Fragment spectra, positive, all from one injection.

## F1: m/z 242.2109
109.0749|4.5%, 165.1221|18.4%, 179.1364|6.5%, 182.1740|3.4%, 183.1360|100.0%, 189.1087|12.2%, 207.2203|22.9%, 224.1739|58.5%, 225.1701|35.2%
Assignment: Best ion formula, uncertain: C14H28NO2+. A better scan would help confirm this. Some main peaks are unassigned, so the spectrum may be mixed. Eluted at 12.4 min.

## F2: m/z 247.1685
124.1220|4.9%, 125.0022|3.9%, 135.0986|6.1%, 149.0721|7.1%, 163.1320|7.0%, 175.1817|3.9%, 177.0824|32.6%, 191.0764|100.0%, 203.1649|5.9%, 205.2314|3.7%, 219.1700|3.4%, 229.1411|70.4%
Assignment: Composition C16H23O2+; not identified further. A better scan would help confirm this. Some main peaks are unassigned, so the spectrum may be mixed. Eluted at 12.7 min.

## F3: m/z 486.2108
128.9529|3.7%, 149.0230|52.1% <C8H5O3+>, 199.0737|8.2%, 217.0858|28.4% <C13H13O3+>, 235.0960|40.8% <C13H15O4+>, 297.0395|6.4% <C16H9O6+>, 303.1585|6.7% <C18H23O4+>, 383.1120|100.0% <C21H19O7+>, 469.1849|70.1% <C26H29O8+ (loss of NH3)>, 486.2088|3.9% <precursor>
Assignment: C26H32NO8+; most likely C26H28O8 as [M+NH4]+. No structure assigned. (p = 0.79). Eluted at 12.1 min.
Chance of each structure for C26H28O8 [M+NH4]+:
  CC1(C)COC(=O)c2ccc(cc2)C(=O)OCC(C)(C)COC(=O)c2ccc(cc2)C(=O)OC1 23%
  CC1(C)COC(=O)c2cccc(c2)C(=O)OCC(C)(C)COC(=O)c2cccc(c2)C(=O)OC1 20%
  CC1(C)COC(=O)c2ccccc2C(=O)OCC(C)(C)COC(=O)c2ccccc2C(=O)OC1 17%
  O=C1OCCCCCOC(=O)c2ccc(cc2)C(=O)OCCCCCOC(=O)c2ccc1cc2 4%
  other 36%

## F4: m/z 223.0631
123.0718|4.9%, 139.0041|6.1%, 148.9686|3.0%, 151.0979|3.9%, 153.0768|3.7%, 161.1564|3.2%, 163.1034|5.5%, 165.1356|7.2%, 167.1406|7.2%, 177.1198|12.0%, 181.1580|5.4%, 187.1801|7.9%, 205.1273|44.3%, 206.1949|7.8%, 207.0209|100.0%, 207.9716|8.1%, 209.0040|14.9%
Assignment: Likely siloxane background ion. A better scan would help confirm this. (p = 0.93). Eluted at 12.3 min.

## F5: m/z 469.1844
148.9650|7.0%, 199.0129|4.0%, 216.9838|8.0%, 235.1303|15.2%, 296.9904|6.3%, 383.1103|100.0% <C21H19O7+ (loss of C5H10O)>, 384.0954|11.6%, 401.0850|7.9%, 451.2268|4.8%
Assignment: Best ion formula, uncertain: C26H29O8+. This ion alone may not settle the call. (p = 0.59). Eluted at 12.3 min.

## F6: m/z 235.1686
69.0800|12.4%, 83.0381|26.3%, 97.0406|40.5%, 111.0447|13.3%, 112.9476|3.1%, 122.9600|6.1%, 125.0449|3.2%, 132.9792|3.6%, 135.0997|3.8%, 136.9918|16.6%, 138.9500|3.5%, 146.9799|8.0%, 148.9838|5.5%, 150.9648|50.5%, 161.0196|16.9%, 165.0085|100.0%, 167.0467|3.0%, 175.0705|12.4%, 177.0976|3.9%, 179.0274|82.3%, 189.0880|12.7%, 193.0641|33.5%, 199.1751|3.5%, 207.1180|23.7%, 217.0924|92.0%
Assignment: Composition C15H23O2+; not identified further. A better scan would help confirm this. Some main peaks are unassigned, so the spectrum may be mixed. Eluted at 12.5 min.

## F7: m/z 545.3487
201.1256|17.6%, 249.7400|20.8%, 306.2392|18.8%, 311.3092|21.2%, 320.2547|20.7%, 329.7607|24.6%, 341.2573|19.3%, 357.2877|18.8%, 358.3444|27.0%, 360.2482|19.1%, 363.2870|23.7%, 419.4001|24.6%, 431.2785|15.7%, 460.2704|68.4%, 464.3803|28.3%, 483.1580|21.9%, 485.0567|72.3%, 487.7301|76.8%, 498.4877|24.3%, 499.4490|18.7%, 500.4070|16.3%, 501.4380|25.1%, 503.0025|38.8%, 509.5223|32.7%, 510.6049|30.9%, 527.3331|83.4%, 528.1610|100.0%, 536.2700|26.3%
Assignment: Best ion formula, uncertain: C31H50N2O4P+. This ion alone may not settle the call. Some main peaks are unassigned, so the spectrum may be mixed. Eluted at 11.9 min.

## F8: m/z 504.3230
128.9533|4.9%, 319.1082|7.5% <C17H20O4P+>, 375.1711|100.0% <C21H28O4P+>, 431.2332|65.4% <C25H36O4P+ (loss of C4H11N)>, 487.2963|18.8% <C29H44O4P+ (loss of NH3)>
Assignment: Best ion formula, uncertain: C29H47NO4P+. (p = 0.59). Eluted at 11.9 min.
Chance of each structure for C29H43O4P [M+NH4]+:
  CC(C)(C)c1cc2c(c(C(C)(C)C)c1)OP(=O)(O)Oc1c(cc(C(C)(C)C)cc1C(C)(C)C)C2 47%
  other 53%

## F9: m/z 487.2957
319.1086|18.4% <C17H20O4P+>, 375.1714|100.0% <C21H28O4P+>, 431.2337|12.9% <C25H36O4P+ (loss of C4H8)>
Assignment: [M+H]+ of C29H43O4P; best candidate, uncertain: CC(C)(C)c1cc2c(c(C(C)(C)C)c1)OP(=O)(O)Oc1c(cc(C(C)(C)C)cc1C(C)(C)C)C2. Likely class: Organic phosphoric acids and derivatives. (p = 0.54). Eluted at 11.9 min.
Chance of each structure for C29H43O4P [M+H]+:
  CC(C)(C)c1cc2c(c(C(C)(C)C)c1)OP(=O)(O)Oc1c(cc(C(C)(C)C)cc1C(C)(C)C)C2 54%
  CC(C)(C)c1ccc2c(C(C)(C)C)c1Cc1c(C(C)(C)C)ccc(c1C(C)(C)C)OP(=O)(O)O2 4%
  COP1(=O)Oc2c(cc(C(C)(C)C)cc2C(C)(C)C)-c2cc(C(C)(C)C)cc(C(C)(C)C)c2O1 4%
  CC(C)(C)c1cc2c(c(C(C)(C)C)c1)Cc1c(cc(C(C)(C)C)cc1C(C)(C)C)OP(=O)(O)O2 4%
  other 34%

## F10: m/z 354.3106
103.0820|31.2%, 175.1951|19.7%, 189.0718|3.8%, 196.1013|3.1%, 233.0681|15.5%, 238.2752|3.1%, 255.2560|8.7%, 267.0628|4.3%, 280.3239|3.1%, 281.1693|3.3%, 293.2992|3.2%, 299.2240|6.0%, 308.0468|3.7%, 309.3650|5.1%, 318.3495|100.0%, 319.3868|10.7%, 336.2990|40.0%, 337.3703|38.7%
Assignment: Likely siloxane background ion. A better scan would help confirm this. (p = 0.93). Eluted at 12.1 min.

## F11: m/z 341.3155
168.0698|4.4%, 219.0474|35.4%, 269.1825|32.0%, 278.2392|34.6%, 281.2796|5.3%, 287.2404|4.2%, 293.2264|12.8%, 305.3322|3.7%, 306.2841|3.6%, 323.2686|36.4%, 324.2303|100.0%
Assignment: Best ion formula, uncertain: C20H41N2O2+. A better scan would help confirm this. Some main peaks are unassigned, so the spectrum may be mixed. Eluted at 11.8 min.

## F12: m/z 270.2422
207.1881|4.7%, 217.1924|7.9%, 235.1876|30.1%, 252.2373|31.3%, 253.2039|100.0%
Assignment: Composition C16H32NO2+; not identified further. A better scan would help confirm this. Eluted at 11.9 min.

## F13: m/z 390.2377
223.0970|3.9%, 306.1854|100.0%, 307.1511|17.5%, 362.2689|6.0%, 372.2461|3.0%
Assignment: Ranked ion formulas (unconfirmed): C21H32N3O4+ (79% of fragment height). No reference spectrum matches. Eluted at 12.5 min.

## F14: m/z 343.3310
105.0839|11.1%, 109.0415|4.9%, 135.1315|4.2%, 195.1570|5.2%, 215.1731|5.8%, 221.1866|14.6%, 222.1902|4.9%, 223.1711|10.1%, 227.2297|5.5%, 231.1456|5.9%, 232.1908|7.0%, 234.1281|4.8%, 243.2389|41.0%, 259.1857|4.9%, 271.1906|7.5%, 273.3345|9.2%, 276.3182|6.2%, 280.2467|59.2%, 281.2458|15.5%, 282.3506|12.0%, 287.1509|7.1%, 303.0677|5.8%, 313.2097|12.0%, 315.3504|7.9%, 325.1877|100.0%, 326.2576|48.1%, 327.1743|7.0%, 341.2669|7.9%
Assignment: Best ion formula, uncertain: C20H43N2O2+. A better scan would help confirm this. Eluted at 12.4 min.

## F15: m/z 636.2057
149.0229|82.1% <C8H5O3+>, 193.0491|86.9% <C10H9O4+>, 199.0747|13.9% <C13H11O2+>, 217.0850|11.0% <C13H13O3+>, 235.0945|5.1%, 261.1112|10.1% <C15H17O4+>, 341.0647|23.1% <C18H13O7+>, 359.0744|10.7% <C18H15O8+>, 385.0911|21.0% <C20H17O8+>, 453.1549|5.7% <C25H25O8+>, 533.1053|31.5% <C28H21O11+>, 619.1788|100.0% <C33H31O12+ (loss of NH3)>
Assignment: C33H34NO12+; most likely C33H30O12 as [M+NH4]+. No structure assigned. (p = 0.87). Eluted at 12.3 min.

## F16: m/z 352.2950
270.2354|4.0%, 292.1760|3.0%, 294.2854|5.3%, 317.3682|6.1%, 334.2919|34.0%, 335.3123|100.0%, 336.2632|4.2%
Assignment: Best ion formula, uncertain: C20H38N3O2+. A better scan would help confirm this. Some main peaks are unassigned, so the spectrum may be mixed. Eluted at 12.1 min.

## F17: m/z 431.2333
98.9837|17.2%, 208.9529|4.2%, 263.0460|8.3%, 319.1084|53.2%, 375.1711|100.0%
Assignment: Precursor loses C4H8 to 375.1711. Ranked ion formulas (unconfirmed): C25H36O4P+ (83% of fragment height). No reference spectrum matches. Eluted at 12.3 min.

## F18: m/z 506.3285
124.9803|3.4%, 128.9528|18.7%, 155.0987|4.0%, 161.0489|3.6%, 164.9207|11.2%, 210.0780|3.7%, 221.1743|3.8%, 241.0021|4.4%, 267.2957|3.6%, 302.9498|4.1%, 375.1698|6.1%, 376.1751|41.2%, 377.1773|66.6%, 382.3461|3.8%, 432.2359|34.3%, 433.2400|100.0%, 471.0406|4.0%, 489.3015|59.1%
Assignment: Best ion formula, uncertain: C29H47NO4P+. The selected precursor is its M+2 isotope peak. Eluted at 12.4 min.

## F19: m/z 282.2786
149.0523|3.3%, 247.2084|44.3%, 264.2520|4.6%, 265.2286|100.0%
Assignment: Best ion formula, uncertain: C18H36NO+. A better scan would help confirm this. Some main peaks are unassigned, so the spectrum may be mixed. Eluted at 12.0 min.

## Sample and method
Organism or sample type: Homo sapiens
Instrument: LTQ Orbitrap Velos
Study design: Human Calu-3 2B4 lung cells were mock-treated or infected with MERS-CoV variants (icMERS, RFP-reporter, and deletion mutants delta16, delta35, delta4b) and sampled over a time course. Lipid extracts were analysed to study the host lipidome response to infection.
Method: lipidomics, positive mode
Treatment: MERS-CoV expressing RFP infection
Material: Calu-3 2B4 cells
Time: 24 hours
Data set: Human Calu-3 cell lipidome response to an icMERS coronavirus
